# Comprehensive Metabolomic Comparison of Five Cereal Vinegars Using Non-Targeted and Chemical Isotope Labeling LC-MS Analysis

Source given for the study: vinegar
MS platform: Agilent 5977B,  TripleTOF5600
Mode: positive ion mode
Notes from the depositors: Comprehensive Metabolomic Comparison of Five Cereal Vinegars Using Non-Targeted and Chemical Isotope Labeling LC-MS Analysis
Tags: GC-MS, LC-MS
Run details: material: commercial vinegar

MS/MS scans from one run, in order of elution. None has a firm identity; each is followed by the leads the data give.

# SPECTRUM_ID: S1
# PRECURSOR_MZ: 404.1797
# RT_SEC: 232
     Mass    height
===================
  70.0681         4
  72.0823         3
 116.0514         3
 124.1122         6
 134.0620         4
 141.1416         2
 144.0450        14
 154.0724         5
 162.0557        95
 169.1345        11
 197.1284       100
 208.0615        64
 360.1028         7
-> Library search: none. Ranked ion formulas (unconfirmed): C20H26N3O6+ (73% of fragment height). By mass alone: 169.1345 C9H17N2O+, 124.1122 C8H14N+.

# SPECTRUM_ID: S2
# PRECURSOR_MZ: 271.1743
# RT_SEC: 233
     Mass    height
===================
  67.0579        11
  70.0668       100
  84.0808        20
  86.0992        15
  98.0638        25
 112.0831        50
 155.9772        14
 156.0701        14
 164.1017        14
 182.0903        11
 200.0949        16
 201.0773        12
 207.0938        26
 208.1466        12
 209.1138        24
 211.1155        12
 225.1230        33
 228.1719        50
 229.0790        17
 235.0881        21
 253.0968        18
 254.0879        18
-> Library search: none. Formula: undetermined. By mass alone: 84.0808 C5H10N+. Commonly read as 84.0808 (lysine or pipecolate immonium), though other structures fit.

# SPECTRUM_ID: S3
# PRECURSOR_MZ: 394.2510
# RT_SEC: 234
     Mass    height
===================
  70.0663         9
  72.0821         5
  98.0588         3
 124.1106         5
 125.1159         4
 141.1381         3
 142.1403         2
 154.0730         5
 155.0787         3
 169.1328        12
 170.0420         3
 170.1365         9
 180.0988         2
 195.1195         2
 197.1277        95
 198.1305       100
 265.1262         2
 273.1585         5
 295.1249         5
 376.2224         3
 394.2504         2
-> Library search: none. Ranked ion formulas (unconfirmed): C21H36N3O2S+ (66% of fragment height). By mass alone: 72.0821 C4H10N+, 70.0663 C4H8N+.

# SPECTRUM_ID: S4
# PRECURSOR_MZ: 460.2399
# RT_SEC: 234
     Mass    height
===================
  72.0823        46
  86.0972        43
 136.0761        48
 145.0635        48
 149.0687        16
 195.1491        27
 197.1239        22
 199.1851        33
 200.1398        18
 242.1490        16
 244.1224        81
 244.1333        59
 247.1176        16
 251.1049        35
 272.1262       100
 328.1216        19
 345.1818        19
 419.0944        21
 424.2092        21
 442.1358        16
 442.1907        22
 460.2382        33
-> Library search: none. Formula: undetermined. By mass alone: 86.0972 C5H12N+. Commonly read as 86.0972 (leucine or isoleucine immonium), though other structures fit.

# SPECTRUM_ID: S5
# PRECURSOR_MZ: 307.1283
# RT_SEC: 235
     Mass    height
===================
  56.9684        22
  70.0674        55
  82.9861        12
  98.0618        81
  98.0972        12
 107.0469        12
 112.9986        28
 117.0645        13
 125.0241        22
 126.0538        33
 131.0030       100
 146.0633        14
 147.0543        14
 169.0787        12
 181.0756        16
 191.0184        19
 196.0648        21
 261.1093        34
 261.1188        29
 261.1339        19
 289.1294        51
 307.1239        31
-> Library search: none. Formula: undetermined. By mass alone: 125.0241 C6H5O3+, 98.0972 C6H12N+.

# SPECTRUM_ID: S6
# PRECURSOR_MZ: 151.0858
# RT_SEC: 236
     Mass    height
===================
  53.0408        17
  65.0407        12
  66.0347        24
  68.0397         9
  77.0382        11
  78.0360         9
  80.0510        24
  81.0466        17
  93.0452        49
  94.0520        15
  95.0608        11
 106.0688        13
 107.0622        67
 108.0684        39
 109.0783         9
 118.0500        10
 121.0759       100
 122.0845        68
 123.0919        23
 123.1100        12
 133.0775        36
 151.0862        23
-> Best ion formula, uncertain: C8H11N2O+. The call may need more than this one scan. (p = 0.61).
Peak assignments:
  66.0347 = C4H4N+ (C4H7NO lost)
  77.0382 = C6H5+ (C2H6N2O lost)
  93.0452 = C5H5N2+ (C3H6O lost)
  95.0608 = C5H7N2+ (C3H4O lost)
  121.0759 = C7H9N2+ (CH2O lost)
  123.0919 = C7H11N2+ (CO lost)
  151.0862 = C8H11N2O+ precursor
Possible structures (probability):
  Cc1nccnc1C=CCO as [M+H]+ (in silico) 0.06
  2-[5-(2-hydroxyethyl)pyrazin-2-yl]ethanol, OCCc1cnc(CCO)cn1 as [M+H-H2O]+ 0.04
  not listed 0.90

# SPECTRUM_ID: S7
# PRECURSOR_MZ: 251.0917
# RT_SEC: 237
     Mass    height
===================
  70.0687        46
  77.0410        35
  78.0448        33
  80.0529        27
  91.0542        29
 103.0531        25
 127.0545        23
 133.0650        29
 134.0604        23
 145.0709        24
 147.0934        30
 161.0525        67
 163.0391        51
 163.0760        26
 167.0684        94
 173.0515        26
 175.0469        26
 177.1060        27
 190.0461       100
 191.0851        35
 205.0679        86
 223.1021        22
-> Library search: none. Formula: undetermined. By mass alone: 127.0545 C10H7+, 91.0542 C7H7+. Commonly read as 91.0542 (benzyl or tropylium), though other structures fit.

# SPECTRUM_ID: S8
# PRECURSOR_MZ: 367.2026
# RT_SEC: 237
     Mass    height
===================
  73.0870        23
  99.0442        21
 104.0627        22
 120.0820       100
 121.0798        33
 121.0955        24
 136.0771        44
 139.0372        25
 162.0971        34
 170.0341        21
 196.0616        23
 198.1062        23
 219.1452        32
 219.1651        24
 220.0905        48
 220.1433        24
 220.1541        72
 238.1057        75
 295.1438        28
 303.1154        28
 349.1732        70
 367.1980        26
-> Best ion formula, uncertain: C18H28N3O5+. The selected precursor is its M+1 isotope peak. (p = 0.70)

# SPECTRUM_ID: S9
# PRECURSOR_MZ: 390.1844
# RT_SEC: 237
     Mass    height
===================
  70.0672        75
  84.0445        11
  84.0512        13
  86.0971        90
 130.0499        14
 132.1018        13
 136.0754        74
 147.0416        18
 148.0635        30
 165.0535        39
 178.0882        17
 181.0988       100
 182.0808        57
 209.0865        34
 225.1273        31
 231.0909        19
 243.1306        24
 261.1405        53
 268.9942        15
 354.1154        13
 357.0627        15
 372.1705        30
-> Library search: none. Formula: undetermined. By mass alone: 130.0499 C5H8NO3+, 86.0971 C5H12N+, 84.0445 C4H6NO+. Commonly read as 86.0971 (leucine or isoleucine immonium), though other structures fit.

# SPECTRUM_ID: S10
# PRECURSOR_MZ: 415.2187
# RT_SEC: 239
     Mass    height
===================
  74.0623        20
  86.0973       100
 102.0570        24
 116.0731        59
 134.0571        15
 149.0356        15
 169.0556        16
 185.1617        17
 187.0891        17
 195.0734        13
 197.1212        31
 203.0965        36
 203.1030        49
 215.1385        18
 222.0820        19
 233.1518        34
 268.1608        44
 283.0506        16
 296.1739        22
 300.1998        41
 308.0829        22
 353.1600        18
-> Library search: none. Formula: undetermined. By mass alone: 86.0973 C5H12N+. Commonly read as 86.0973 (leucine or isoleucine immonium), though other structures fit.

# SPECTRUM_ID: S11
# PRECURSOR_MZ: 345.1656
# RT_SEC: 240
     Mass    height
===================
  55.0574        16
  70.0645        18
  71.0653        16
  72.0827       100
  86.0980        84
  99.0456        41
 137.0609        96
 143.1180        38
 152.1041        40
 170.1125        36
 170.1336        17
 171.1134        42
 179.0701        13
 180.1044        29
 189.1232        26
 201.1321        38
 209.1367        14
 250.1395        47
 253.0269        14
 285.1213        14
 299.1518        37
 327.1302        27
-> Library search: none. Formula: undetermined. By mass alone: 137.0609 C8H9O2+, 70.0645 C4H8N+. Commonly read as 70.0645 (proline immonium), though other structures fit.

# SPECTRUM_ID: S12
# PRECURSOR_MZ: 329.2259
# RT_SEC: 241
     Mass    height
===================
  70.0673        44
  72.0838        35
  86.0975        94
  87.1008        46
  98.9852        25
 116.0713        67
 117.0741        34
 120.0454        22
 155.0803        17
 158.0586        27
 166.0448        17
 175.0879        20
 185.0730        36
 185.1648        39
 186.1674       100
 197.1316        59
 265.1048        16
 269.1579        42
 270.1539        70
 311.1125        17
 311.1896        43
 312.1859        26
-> Best ion formula, uncertain: C16H30N3O4+. The selected precursor is its M+1 isotope peak.

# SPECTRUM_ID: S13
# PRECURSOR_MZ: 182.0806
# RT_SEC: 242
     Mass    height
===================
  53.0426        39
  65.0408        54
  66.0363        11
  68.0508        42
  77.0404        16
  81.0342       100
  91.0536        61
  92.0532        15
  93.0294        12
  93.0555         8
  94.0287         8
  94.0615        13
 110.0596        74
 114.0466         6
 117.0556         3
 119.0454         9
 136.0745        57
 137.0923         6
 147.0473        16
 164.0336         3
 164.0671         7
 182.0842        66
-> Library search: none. Ranked ion formulas (unconfirmed): C9H12NO3+ (51% of fragment height). Top candidate: [M+H]+ of C9H11NO3. Assuming C9H12NO3+: assigned ions: 136.0745 C8H10NO+, 110.0596 C6H8NO+, 94.0287 C5H4NO+, 93.0555 C3H9O3+, 91.0536 C7H7+, 81.0342 C5H5O+, 68.0508 C4H6N+. Precursor loses CH2O2 to 136.0745.

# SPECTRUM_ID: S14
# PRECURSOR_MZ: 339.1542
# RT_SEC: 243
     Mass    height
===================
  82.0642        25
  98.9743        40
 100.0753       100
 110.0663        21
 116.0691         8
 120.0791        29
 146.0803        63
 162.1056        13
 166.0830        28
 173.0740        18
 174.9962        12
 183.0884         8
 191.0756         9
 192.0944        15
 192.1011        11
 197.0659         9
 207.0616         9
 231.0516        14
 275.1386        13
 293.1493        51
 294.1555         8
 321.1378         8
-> Likely formula C16H22N2O6 ([M+H]+, ion C16H23N2O6+). (p = 0.75).
Peak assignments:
  82.0642 = C5H8N+
  100.0753 = C5H10NO+
  146.0803 = C6H12NO3+
  192.1011 = C11H14NO2+
  207.0616 = C6H11N2O6+
  275.1386 = C15H19N2O3+ (CH2O2 + H2O lost)
  293.1493 = C15H21N2O4+ (CH2O2 lost)

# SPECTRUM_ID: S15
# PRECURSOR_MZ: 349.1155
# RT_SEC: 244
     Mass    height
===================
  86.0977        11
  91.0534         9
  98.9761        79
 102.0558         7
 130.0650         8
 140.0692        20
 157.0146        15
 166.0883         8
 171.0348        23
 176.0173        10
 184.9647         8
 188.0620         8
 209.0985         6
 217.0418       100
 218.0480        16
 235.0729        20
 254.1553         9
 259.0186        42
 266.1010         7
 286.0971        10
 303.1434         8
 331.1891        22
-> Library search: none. Formula: undetermined. By mass alone: 130.0650 C9H8N+, 102.0558 C4H8NO2+, 86.0977 C5H12N+.

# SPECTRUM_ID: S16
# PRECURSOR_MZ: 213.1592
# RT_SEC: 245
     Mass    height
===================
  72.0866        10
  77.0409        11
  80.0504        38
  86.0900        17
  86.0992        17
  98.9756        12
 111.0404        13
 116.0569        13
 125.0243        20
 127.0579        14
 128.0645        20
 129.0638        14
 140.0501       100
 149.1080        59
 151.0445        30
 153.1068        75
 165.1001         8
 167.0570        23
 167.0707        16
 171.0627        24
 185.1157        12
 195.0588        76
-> Best ion formula, uncertain: C11H21N2O2+. Much of the strong signal is not assigned to this ion.

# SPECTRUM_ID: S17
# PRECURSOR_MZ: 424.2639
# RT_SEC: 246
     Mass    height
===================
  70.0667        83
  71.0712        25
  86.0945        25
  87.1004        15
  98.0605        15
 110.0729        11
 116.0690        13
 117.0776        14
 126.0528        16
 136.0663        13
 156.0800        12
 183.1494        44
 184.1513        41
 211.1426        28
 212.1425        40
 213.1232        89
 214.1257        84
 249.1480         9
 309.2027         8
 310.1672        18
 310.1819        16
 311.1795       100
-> The ion is C21H35N4O5+. The selected precursor is its M+1 isotope peak.

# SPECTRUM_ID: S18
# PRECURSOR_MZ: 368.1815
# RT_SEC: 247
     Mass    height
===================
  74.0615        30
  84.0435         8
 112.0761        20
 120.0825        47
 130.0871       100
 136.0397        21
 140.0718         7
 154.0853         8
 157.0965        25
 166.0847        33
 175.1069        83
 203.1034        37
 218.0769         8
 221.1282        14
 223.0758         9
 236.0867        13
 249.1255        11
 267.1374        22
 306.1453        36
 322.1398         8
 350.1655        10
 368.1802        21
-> [M+H]+ of C17H25N3O6; a weak lead is Thr-Thr-Phe, CC(O)C(N)C(=O)NC(C(=O)NC(Cc1ccccc1)C(=O)O)C(C)O or something close to it. Class: Polypeptides. (p = 0.50).
Peak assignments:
  84.0435 = C4H6NO+
  112.0761 = C6H10NO+
  130.0871 = C6H12NO2+
  136.0397 = C7H6NO2+
  140.0718 = C7H10NO2+
  154.0853 = C8H12NO2+
  157.0965 = C7H13N2O2+
  175.1069 = C7H15N2O3+
  203.1034 = C8H15N2O4+
  218.0769 = C7H12N3O5+
  221.1282 = C12H17N2O2+
  223.0758 = C15H11O2+
  236.0867 = C7H14N3O6+
  306.1453 = C15H20N3O4+ (C2H6O2 lost)
  322.1398 = C15H20N3O5+ (C2H6O lost)
  368.1802 = C17H26N3O6+ precursor
Possible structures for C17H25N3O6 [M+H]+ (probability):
  Thr-Thr-Phe, CC(O)C(N)C(=O)NC(C(=O)NC(Cc1ccccc1)C(=O)O)C(C)O 0.50
  not listed 0.50

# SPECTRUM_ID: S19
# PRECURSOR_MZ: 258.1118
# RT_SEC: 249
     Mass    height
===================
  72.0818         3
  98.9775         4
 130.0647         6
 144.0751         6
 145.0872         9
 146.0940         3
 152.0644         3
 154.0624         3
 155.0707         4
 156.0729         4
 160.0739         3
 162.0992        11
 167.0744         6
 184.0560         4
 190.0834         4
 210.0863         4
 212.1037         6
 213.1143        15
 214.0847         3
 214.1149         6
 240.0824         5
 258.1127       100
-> Likely formula C15H15NO3 ([M+H]+, ion C15H16NO3+).

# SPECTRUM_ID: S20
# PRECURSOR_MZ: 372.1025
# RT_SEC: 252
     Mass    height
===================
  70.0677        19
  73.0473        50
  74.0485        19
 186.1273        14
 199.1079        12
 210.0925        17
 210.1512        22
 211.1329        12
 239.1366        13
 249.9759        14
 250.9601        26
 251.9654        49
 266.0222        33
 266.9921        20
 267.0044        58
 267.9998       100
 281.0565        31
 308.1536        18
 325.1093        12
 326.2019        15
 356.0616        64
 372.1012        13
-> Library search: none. Formula: undetermined.

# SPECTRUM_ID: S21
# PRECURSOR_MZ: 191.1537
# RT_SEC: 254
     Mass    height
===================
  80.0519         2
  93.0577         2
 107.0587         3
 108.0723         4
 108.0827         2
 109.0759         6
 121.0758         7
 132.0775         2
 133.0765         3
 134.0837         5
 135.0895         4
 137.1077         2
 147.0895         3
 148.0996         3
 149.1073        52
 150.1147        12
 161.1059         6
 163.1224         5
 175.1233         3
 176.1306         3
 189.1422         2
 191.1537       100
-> Likely formula C12H18N2 ([M+H]+, ion C12H19N2+). (p = 0.70).
Peak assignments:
  109.0759 = C6H9N2+ (C6H10 lost)
  121.0758 = C7H9N2+ (C5H10 lost)
  133.0765 = C8H9N2+ (C4H10 lost)
  137.1077 = C8H13N2+ (C4H6 lost)
  149.1073 = C9H13N2+ (C3H6 lost)
  163.1224 = C10H15N2+ (C2H4 lost)
  175.1233 = C11H15N2+ (CH4 lost)
  191.1537 = C12H19N2+ precursor

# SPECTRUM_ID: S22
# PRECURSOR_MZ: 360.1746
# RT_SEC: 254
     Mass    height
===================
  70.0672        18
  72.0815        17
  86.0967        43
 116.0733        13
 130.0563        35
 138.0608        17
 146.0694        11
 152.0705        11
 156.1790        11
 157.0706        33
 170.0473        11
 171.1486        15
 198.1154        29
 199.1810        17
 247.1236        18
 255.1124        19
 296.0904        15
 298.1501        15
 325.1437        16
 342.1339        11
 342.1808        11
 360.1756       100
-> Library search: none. Formula: undetermined. By mass alone: 86.0967 C5H12N+, 72.0815 C4H10N+. Commonly read as 86.0967 (leucine or isoleucine immonium), though other structures fit.
